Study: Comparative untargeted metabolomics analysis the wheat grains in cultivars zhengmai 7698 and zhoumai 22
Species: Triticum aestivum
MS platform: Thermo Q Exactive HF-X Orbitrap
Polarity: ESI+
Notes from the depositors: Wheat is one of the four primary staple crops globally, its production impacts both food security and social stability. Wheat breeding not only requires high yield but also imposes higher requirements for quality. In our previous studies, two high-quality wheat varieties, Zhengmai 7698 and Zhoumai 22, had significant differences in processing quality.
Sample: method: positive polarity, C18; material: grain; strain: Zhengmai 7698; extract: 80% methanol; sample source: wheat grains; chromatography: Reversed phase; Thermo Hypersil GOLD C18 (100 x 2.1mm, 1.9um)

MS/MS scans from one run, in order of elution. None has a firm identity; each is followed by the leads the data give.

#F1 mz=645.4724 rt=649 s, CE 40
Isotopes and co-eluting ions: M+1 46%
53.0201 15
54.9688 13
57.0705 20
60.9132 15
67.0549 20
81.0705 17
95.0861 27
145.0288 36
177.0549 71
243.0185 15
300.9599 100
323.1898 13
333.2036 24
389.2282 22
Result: Best ion formula, uncertain: C37H66NaO7+. This scan alone may not settle the call.
Fragment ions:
57.0705 C4H9+
67.0549 C5H7+
81.0705 C6H9+
95.0861 C7H11+
145.0288 C9H5O2+
177.0549 C10H9O3+
333.2036 C18H30NaO4+

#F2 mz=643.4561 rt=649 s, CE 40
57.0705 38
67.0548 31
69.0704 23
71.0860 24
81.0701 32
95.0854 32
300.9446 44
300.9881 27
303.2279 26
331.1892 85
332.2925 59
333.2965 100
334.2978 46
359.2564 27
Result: Low-mass fragments fit 95.0854 C7H11+, 81.0701 C6H9+, 71.0860 C5H11+, 69.0704 C5H9+, 67.0548 C5H7+, 57.0705 C4H9+. Formula: undetermined. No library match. The spectrum may be mixed.

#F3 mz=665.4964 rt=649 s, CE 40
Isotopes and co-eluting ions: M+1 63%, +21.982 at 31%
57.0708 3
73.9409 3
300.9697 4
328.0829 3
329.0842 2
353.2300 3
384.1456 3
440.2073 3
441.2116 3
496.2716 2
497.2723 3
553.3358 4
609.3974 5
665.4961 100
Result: Low-mass fragments fit 57.0708 C4H9+. Formula: undetermined. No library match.

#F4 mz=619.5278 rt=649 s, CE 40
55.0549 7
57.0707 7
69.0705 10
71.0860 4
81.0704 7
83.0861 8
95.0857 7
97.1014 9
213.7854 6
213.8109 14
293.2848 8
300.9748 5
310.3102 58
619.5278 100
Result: Best ion formula, uncertain: C39H71O5+. This scan alone may not settle the call. The spectrum may be mixed.

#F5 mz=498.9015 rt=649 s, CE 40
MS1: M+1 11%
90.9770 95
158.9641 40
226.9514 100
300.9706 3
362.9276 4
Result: Probably not a sample metabolite as such: salt cluster ion, C7H3O10F6Na6+.

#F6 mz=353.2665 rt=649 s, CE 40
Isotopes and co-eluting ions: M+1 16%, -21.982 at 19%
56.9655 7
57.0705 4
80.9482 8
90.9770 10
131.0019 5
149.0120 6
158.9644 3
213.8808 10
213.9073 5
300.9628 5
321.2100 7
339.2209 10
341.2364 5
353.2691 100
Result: Best ion formula, uncertain: C19H38NaO4+.

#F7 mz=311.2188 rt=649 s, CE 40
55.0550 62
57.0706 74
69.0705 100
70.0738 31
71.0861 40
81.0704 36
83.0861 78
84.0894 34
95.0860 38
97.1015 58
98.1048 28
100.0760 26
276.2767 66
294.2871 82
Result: Best ion formula, uncertain: C16H32NaO4+. The spectrum may be mixed.
Fragment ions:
55.0550 C4H7+
57.0706 C4H9+
69.0705 C5H9+
71.0861 C5H11+
81.0704 C6H9+
83.0861 C6H11+
95.0860 C7H11+
97.1015 C7H13+

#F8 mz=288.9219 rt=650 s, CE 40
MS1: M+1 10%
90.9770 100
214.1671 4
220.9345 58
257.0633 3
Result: Reads as inorganic or metal-containing ion.

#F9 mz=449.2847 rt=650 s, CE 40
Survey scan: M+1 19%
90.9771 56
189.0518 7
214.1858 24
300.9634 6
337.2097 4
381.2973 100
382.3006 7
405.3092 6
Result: Best ion formula, uncertain: C28H40NaO3+. What was isolated is the M+2 isotope of that ion.

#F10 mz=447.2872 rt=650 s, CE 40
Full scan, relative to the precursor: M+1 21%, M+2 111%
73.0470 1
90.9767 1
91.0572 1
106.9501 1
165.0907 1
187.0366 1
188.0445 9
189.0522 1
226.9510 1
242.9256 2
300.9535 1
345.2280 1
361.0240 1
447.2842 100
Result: Ranked ion formulas (unconfirmed): C23H44O6P+, score 0.33. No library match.

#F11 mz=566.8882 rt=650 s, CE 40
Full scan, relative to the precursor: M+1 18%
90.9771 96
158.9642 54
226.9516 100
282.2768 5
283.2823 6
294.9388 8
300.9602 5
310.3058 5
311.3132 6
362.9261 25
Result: Reads as inorganic or metal-containing ion.

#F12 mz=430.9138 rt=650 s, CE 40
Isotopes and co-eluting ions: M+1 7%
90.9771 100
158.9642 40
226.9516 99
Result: Reads as inorganic or metal-containing ion.

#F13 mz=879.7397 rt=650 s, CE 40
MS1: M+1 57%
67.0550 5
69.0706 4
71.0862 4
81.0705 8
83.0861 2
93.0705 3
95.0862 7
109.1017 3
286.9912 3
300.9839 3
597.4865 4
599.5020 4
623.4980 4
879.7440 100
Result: Likely formula C55H100O6 ([M+Na]+, ion C55H100NaO6+). Likely class: Glycerolipids.
Fragment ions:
67.0550 C5H7+
69.0706 C5H9+
71.0862 C5H11+
81.0705 C6H9+
83.0861 C6H11+
93.0705 C7H9+
95.0862 C7H11+
109.1017 C8H13+
597.4865 C37H66NaO4+
599.5020 C37H68NaO4+
879.7440 C55H100NaO6+ precursor

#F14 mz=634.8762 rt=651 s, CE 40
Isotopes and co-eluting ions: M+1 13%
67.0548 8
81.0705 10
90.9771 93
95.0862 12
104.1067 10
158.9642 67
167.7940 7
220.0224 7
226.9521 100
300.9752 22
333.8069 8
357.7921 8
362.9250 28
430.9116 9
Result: Reads as inorganic or metal-containing ion.

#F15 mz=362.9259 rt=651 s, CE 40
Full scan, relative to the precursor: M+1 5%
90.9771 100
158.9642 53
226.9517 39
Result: Reads as inorganic or metal-containing ion.

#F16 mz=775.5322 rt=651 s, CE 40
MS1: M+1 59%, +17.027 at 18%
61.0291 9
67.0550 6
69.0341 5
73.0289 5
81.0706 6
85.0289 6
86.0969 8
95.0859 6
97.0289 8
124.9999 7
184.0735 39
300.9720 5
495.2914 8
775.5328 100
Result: Low-mass fragments fit 97.0289 C5H5O2+, 95.0859 C7H11+, 86.0969 C5H12N+, 85.0289 C4H5O2+, 81.0706 C6H9+, 73.0289 C3H5O2+, 69.0341 C4H5O+, 67.0550 C5H7+, 61.0291 C2H5O2+. Formula: undetermined. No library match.

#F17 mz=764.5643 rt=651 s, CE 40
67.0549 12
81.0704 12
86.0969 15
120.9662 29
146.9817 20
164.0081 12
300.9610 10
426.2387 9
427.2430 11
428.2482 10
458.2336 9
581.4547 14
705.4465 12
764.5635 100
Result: Low-mass fragments fit 86.0969 C5H12N+, 81.0704 C6H9+, 67.0549 C5H7+. Formula: undetermined. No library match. The spectrum may be mixed.

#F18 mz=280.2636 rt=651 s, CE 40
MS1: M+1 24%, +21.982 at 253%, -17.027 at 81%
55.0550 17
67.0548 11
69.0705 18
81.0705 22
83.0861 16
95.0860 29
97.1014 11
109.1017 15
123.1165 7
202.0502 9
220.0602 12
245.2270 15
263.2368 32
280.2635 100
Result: Composition C18H34NO+; not identified further. Likely class: Fatty Acyls.
Fragment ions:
55.0550 C4H7+
67.0548 C5H7+
69.0705 C5H9+
81.0705 C6H9+
83.0861 C6H11+
95.0860 C7H11+
97.1014 C7H13+
109.1017 C8H13+
123.1165 C9H15+
245.2270 C18H29+ (loss of H2O + NH3)
263.2368 C18H31O+ (loss of NH3)
280.2635 C18H34NO+ precursor

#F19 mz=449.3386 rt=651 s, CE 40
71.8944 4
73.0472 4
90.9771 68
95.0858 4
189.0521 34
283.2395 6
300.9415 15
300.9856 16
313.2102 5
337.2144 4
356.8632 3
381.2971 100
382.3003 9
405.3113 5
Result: Composition C29H46NaO2+; not identified further. Another ion of the same compound would help confirm this. The spectrum may be mixed.

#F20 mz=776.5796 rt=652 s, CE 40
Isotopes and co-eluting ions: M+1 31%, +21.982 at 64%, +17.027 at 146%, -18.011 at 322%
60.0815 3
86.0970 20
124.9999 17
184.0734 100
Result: Likely formula C42H82NO9P ([M+H]+, ion C42H83NO9P+). Likely class: Glycerophospholipids.
Fragment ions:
86.0970 C5H12N+
124.9999 C2H6O4P+
184.0734 C5H15NO4P+

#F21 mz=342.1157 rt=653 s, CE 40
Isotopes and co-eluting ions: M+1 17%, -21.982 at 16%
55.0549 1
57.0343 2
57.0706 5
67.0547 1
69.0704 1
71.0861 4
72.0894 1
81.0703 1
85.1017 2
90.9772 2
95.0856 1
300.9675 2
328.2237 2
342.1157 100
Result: Ranked ion formulas (unconfirmed): C19H20NO3S+, score 0.66; C13H21NNaO8+, score 0.20. Under C19H20NO3S+: assigned ions: 95.0856 C7H11+, 85.1017 C6H13+, 81.0703 C6H9+, 71.0861 C5H11+, 69.0704 C5H9+, 67.0547 C5H7+, 57.0706 C4H9+, 57.0343 C3H5O+, 55.0549 C4H7+. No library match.

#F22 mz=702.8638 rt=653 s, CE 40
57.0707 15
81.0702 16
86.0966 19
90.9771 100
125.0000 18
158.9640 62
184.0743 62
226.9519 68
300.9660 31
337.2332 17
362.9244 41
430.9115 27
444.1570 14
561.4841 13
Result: Probably not a sample metabolite as such: salt cluster ion, C10O10F15Na6+. This scan alone may not settle the call. The spectrum may be mixed.

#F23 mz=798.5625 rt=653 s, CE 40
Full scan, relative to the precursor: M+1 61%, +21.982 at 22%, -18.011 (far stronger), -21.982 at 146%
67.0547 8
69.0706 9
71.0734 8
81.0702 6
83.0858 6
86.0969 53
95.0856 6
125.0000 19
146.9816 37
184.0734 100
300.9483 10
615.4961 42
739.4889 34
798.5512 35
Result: Mass differences fit C3H9N to 739.4889. Low-mass fragments fit 95.0856 C7H11+, 86.0969 C5H12N+, 83.0858 C6H11+, 81.0702 C6H9+, 69.0706 C5H9+, 67.0547 C5H7+. Formula: undetermined. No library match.

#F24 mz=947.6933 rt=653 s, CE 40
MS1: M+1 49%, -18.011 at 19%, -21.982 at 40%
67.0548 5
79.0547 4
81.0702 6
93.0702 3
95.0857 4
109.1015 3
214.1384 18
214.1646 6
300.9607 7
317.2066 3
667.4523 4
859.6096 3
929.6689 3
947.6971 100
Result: Low-mass fragments fit 109.1015 C8H13+, 95.0857 C7H11+, 93.0702 C7H9+, 81.0702 C6H9+, 79.0547 C6H7+, 67.0548 C5H7+. Formula: undetermined. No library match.

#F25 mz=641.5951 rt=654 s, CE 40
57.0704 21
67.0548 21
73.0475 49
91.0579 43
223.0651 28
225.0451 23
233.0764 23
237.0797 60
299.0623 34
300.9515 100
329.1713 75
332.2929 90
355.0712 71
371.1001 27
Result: Best ion formula, uncertain: C40H78N2NaO2+. Another ion of the same compound would help confirm this. The spectrum may be mixed.

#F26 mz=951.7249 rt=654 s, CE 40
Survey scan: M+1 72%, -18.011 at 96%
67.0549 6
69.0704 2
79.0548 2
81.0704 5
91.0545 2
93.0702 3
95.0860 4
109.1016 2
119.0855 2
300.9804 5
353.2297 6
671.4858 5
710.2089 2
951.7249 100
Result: Best ion formula, uncertain: C57H100NaO9+.
Fragment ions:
67.0549 C5H7+
69.0704 C5H9+
79.0548 C6H7+
81.0704 C6H9+
91.0545 C7H7+
93.0702 C7H9+
95.0860 C7H11+
109.1016 C8H13+
119.0855 C9H11+
353.2297 C18H34NaO5+
671.4858 C39H68NaO7+
951.7249 C57H100NaO9+ precursor

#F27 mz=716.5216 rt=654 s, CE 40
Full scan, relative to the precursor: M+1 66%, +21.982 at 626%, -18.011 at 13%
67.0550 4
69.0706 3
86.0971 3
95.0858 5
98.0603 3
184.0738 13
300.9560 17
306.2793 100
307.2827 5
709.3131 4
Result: Likely formula C39H74NO8P ([M+H]+, ion C39H75NO8P+). Likely class: Glycerophospholipids.
Candidates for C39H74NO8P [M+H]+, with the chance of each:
LNAPE 16:0/N-18:2, CCCCCC=CCC=CCCCCCCCC(=O)NCCOP(=O)(O)OCC(O)COC(=O)CCCCCCCCCCCCCCC 30%
CCCCCC=CCC=CCCCCCCCC(=O)NCCOP(=O)(O)OCC(COCCCCCCCCCCCCCC)OC(C)=O 8%
CCCCCC=CCC=CCCCCCCCCCCCCCCCC(=O)NCCOP(=O)(O)OCC(O)COC(=O)CCCCCCC 3%
none of these 59%
Fragment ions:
67.0550 C5H7+
95.0858 C7H11+
184.0738 C5H15NO4P+
306.2793 C20H36NO+

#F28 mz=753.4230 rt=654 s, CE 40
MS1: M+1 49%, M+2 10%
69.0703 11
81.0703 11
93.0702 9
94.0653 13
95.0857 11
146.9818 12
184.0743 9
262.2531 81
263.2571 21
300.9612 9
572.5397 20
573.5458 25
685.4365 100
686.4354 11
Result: Low-mass fragments fit 95.0857 C7H11+, 94.0653 C6H8N+, 93.0702 C7H9+, 81.0703 C6H9+, 69.0703 C5H9+. Formula: undetermined. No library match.

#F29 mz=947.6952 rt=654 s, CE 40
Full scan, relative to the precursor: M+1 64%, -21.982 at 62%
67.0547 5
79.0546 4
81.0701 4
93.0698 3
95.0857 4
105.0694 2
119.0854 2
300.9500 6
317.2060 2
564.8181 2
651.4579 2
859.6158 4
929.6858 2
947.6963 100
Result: Mass differences fit H2O to 929.6858. Low-mass fragments fit 119.0854 C9H11+, 105.0694 C8H9+, 95.0857 C7H11+, 93.0698 C7H9+, 81.0701 C6H9+, 79.0546 C6H7+, 67.0547 C5H7+. Formula: undetermined. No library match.
